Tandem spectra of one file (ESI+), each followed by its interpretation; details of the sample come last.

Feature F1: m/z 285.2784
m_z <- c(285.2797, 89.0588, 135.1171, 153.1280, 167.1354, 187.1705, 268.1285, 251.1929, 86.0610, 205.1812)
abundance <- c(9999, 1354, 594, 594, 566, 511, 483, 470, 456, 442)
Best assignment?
Tentative composition C18H37O2+. Retention 453 s.

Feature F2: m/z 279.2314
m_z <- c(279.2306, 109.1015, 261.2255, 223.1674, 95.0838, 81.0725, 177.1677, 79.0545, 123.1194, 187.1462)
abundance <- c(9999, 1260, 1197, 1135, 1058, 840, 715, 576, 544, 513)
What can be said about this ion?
Ion formula C18H31O2+; adduct and structure open. Retention 360 s.

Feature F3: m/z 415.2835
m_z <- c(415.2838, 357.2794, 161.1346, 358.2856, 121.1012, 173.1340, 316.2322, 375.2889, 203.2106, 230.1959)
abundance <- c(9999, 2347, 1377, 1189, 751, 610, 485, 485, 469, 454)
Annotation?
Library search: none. No formula scored well. Fragments with one fitting formula: 121.1012 C9H13+. Retention 251 s.

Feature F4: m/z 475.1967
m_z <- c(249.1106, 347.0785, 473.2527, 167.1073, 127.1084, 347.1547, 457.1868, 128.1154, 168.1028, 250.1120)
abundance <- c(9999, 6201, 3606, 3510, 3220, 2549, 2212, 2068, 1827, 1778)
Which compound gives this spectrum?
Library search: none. No formula scored well. Precursor loses H2O to 457.1868. Retention 177 s.

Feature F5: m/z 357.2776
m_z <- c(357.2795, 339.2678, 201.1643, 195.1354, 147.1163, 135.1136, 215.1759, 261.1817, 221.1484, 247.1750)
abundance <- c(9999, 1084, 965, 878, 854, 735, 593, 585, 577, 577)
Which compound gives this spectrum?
Ion formula C24H37O2+; adduct and structure open. Retention 229 s.

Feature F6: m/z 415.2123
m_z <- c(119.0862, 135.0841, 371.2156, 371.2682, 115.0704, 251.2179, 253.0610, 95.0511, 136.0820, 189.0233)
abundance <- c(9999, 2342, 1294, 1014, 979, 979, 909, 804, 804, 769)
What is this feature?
Ion formula C24H31O6+; adduct and structure open. This scan alone may not settle the call. Retention 240 s.

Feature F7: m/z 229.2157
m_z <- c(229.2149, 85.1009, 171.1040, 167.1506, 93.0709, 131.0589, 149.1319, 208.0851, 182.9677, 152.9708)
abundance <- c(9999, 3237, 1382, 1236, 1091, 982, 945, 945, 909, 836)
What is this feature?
Likely formula C14H28O2 ([M+H]+, ion C14H29O2+). Retention 361 s.

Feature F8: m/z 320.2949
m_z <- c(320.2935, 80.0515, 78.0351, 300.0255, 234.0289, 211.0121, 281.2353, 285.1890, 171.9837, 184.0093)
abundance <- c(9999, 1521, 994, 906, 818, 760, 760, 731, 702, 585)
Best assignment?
Tentative composition C21H38NO+. This scan alone may not settle the call. Retention 215 s.

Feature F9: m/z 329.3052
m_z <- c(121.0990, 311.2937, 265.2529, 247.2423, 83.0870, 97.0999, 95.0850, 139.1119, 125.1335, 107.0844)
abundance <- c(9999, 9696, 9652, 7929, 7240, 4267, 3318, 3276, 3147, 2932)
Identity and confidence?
Ion formula C20H41O3+; adduct and structure open. This scan alone may not settle the call. Retention 412 s.

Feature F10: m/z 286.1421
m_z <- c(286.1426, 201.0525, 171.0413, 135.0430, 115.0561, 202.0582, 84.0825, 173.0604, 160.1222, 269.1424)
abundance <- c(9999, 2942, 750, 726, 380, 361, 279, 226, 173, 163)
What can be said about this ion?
Ion formula C17H20NO3+; adduct and structure open. This scan alone may not settle the call. Retention 227 s.

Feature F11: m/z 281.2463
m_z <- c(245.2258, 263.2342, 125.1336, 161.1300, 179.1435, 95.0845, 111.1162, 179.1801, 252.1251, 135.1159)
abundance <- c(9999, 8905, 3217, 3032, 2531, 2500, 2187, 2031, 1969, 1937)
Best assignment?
Ion formula C18H33O2+; adduct and structure open. Retention 386 s.

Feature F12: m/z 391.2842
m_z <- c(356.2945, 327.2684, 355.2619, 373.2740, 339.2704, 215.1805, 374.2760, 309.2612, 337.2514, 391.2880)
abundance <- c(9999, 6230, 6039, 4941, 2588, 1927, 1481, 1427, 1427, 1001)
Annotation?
Ion formula C24H39O4+; adduct and structure open. This scan alone may not settle the call. Confidence 0.98. Retention 222 s.
Assigned peaks: 373.2740 C24H37O3+ | 355.2619 C24H35O2+ | 337.2514 C24H33O+ | 327.2684 C23H35O+

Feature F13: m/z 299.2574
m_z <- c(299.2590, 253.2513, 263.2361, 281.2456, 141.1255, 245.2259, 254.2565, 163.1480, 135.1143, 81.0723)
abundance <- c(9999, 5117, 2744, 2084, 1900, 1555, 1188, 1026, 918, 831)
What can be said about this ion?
Likely formula C18H34O3 ([M+H]+, ion C18H35O3+). This scan alone may not settle the call. Confidence 0.93. Retention 340 s.
Candidates for C18H34O3 [M+H]+, with the chance of each: 10-Oxooctadecanoic acid, CCCCCCCCC(=O)CCCCCCCCC(=O)O, p=37% | 8-oxo-octadecanoic acid, CCCCCCCCCCC(=O)CCCCCCC(=O)O, p=3% | 11-Oxooctadecanoic acid, CCCCCCCC(=O)CCCCCCCCCC(=O)O, p=3% | other, p=57%
Assigned peaks: 299.2590 C18H35O3+ precursor | 281.2456 C18H33O2+ | 263.2361 C18H31O+ | 253.2513 C17H33O+ | 245.2259 C18H29+ | 163.1480 C12H19+

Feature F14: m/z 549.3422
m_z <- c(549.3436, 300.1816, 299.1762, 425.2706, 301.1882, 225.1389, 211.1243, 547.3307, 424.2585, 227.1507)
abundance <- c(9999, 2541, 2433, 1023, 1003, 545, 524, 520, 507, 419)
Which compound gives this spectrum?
Likely formula C32H44N4O4 ([M+H]+, ion C32H45N4O4+). Class: Tetrapyrroles and derivatives. This scan alone may not settle the call. Confidence 0.87. Retention 184 s.
Assigned peaks: 549.3436 C32H45N4O4+ precursor | 425.2706 C30H35NO+• | 424.2585 C25H34N3O3+ | 301.1882 C18H25N2O2+ | 300.1816 C18H24N2O2+• | 299.1762 C18H23N2O2+ | 225.1389 C15H17N2+

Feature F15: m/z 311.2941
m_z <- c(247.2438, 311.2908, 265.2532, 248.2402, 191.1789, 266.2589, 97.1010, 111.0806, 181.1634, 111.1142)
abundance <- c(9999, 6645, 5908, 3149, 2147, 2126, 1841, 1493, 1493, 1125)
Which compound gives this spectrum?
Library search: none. No formula scored well. Fragments with one fitting formula: 111.0806 C7H11O+, 97.1010 C7H13+. Retention 413 s.

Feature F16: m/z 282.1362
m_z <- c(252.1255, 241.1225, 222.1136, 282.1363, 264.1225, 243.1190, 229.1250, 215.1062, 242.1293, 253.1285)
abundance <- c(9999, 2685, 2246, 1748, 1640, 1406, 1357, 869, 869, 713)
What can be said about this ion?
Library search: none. Tentative formulas, best first: C14H21ClN3O+, score 0.13. Precursor loses CH2O to 252.1255, C2H4O2 to 222.1136. Retention 376 s.

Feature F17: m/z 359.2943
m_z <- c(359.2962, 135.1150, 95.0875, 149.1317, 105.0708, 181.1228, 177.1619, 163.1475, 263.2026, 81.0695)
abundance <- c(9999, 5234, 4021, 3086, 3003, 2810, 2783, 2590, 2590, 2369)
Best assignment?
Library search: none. No formula scored well. Fragments with one fitting formula: 163.1475 C12H19+, 149.1317 C11H17+, 81.0695 C6H9+. Retention 312 s.

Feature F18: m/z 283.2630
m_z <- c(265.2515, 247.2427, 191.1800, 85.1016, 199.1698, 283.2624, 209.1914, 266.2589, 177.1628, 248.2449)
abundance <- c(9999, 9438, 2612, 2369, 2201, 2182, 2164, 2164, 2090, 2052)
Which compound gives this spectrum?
Ion formula C18H35O2+; adduct and structure open. This scan alone may not settle the call. Confidence 0.98. Retention 419 s.
Candidates for C18H34O2 [M+H]+, with the chance of each: 5-tetradecyloxolan-2-one, CCCCCCCCCCCCCCC1CCC(=O)O1, p=7% | 13-hexyl-oxacyclotridecan-2-one, CCCCCCC1CCCCCCCCCCC(=O)O1, p=5% | other, p=88%
Assigned peaks: 283.2624 C18H35O2+ precursor | 265.2515 C18H33O+ | 247.2427 C18H31+ | 199.1698 C12H23O2+ | 85.1016 C6H13+

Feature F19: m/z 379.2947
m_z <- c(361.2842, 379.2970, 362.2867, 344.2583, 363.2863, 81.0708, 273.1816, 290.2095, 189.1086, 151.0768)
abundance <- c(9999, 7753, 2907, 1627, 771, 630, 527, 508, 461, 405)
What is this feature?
Tentative composition C22H39N2O3+. Confidence 0.52. Retention 194 s.
Assigned peaks: 379.2970 C22H39N2O3+ precursor | 361.2842 C22H37N2O2+ | 344.2583 C22H34NO2+ | 290.2095 C18H28NO2+

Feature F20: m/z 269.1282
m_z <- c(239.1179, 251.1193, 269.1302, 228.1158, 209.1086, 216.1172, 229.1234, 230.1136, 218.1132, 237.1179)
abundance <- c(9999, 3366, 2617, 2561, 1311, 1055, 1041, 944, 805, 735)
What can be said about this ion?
Likely formula C16H16N2O2 ([M+H]+, ion C16H17N2O2+). This scan alone may not settle the call. Confidence 0.83. Retention 336 s.
Assigned peaks: 269.1302 C16H17N2O2+ precursor | 239.1179 C15H15N2O+

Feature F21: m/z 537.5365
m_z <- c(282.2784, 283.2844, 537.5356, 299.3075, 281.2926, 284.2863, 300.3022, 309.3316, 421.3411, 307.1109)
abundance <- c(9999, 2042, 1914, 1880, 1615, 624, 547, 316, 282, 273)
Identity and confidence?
Tentatively N-[2-(hexadecanoylamino)ethyl]hexadecanamide, CCCCCCCCCCCCCCCC(=O)NCCNC(=O)CCCCCCCCCCCCCCC or a related isomer (C34H68N2O2, [M+H]+). Class: Fatty Acyls. This scan alone may not settle the call. Confidence 0.62. Retention 449 s.
Candidates for C34H68N2O2 [M+H]+, with the chance of each: N-[2-(hexadecanoylamino)ethyl]hexadecanamide, CCCCCCCCCCCCCCCC(=O)NCCNC(=O)CCCCCCCCCCCCCCC, p=62% | other, p=38%
Assigned peaks: 537.5356 C34H69N2O2+ precursor | 282.2784 C18H36NO+ | 281.2926 C18H37N2+

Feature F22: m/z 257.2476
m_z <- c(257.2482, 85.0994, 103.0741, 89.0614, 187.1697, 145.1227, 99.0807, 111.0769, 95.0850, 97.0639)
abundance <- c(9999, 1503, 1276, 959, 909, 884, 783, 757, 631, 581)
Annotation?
Ion formula C16H33O2+; adduct and structure open. Retention 410 s.

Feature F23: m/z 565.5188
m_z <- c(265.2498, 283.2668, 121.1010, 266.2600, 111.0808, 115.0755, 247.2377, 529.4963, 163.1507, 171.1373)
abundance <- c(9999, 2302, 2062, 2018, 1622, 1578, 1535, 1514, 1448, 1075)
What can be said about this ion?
Ion formula C36H69O4+; adduct and structure open. This scan alone may not settle the call. Much of the strong signal is not assigned to this ion. Retention 419 s.

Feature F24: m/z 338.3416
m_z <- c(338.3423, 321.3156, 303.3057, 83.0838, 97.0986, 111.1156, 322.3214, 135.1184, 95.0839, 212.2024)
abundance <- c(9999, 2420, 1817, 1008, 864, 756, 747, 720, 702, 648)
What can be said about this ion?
Ion formula C22H44NO+; adduct and structure open. This scan alone may not settle the call. Retention 470 s.

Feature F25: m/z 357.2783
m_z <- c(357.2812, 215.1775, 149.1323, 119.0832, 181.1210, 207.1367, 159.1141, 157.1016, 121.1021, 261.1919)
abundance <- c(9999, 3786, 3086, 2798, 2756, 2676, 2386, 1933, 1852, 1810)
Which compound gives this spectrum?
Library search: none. No formula scored well. Fragments with one fitting formula: 157.1016 C12H13+, 149.1323 C11H17+. Retention 253 s.

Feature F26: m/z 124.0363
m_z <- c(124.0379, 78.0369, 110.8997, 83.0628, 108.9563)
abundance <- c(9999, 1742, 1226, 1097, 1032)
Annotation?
Tentative composition C4H7NNaO2+. This scan alone may not settle the call. Retention 488 s.

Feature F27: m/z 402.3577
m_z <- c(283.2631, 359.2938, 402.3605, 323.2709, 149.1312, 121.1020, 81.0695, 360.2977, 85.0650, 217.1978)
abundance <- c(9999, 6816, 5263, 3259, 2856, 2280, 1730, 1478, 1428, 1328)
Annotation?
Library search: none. No formula scored well. Fragments with one fitting formula: 149.1312 C11H17+, 85.0650 C5H9O+, 81.0695 C6H9+. Retention 311 s.

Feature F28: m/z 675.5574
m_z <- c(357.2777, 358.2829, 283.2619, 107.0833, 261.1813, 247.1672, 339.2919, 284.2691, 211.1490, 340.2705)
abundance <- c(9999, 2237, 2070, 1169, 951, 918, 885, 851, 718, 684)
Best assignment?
Tentative composition C42H75O6+. Confidence 0.54. Retention 509 s.
Assigned peaks: 357.2777 C24H37O2+ | 283.2619 C18H35O2+ | 247.1672 C16H23O2+

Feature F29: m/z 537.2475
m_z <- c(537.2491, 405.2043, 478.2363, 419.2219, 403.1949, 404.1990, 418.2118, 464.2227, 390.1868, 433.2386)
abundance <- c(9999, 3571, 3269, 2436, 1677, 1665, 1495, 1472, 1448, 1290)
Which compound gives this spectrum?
Tentative composition C32H33N4O4+. Confidence 0.74. Retention 337 s.
Candidates for C32H32N4O4 [M+H]+, with the chance of each: CCC1=C(C)C2=CC3=NC(=CC4=NC(=CC5=NC(=CC1=N2)C(C)=C5)C(C)=C4CCC(=O)O)C(CCC(=O)O)=C3C, p=17% | CCC1=C(C)C2=CC3=NC(=CC4=NC(=CC5=NC(=CC1=N2)C(C)=C5CC)C(C)=C4C(=O)O)C(CCC(=O)O)=C3C, p=5% | CCC1=C(C)C2=CC3=NC(=CC4=NC(=CC5=NC(=CC1=N2)C(C)=C5C(=O)O)C(C)=C4CC)C(CCC(=O)O)=C3C, p=4% | other, p=74%
Assigned peaks: 537.2491 C32H33N4O4+ precursor | 464.2227 C31H30NO3+ | 418.2118 C25H28N3O3+ | 404.1990 C29H26NO+

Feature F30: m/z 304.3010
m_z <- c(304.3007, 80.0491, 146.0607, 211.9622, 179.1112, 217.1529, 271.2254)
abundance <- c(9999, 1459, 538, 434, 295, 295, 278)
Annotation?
Ion formula C21H38N+; adduct and structure open. This scan alone may not settle the call. Retention 354 s.

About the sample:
Sample origin: Homo sapiens
Acquired on: maXis
Study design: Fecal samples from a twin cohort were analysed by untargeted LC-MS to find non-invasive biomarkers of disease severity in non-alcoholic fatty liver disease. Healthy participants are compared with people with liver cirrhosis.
This injection: clinical group: healthy; extract: methanol-water (1:1); method: reverse phase C18, ESI positive, maXis II; material: feces
Data set: twin study
Tags: fecal, NAFLD, twins
Repository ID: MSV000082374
